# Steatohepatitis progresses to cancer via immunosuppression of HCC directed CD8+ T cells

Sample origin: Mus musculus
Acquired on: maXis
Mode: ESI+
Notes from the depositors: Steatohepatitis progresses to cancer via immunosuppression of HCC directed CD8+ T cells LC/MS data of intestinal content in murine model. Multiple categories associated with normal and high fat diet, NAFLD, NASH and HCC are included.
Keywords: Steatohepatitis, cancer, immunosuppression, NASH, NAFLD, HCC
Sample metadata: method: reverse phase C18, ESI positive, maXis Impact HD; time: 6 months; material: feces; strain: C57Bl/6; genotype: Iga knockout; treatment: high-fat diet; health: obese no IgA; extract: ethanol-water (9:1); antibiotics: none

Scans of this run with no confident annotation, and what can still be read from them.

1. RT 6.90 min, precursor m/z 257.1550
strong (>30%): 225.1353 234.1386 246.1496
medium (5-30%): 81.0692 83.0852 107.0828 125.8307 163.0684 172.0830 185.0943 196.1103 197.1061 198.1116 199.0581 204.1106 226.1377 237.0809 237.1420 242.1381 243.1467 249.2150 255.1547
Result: Small ions: 83.0852 C6H11+, 81.0692 C6H9+.

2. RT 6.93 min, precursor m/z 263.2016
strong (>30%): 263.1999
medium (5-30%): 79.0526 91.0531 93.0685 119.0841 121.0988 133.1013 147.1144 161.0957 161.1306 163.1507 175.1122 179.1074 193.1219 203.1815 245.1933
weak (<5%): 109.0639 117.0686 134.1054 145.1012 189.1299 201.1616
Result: Composition C17H27O2+; not identified further.

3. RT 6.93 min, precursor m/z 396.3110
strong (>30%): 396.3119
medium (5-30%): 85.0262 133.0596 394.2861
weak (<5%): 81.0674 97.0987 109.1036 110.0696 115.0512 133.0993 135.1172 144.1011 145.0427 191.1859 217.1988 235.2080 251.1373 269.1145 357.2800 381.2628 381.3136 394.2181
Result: Tentative composition C23H42NO4+.
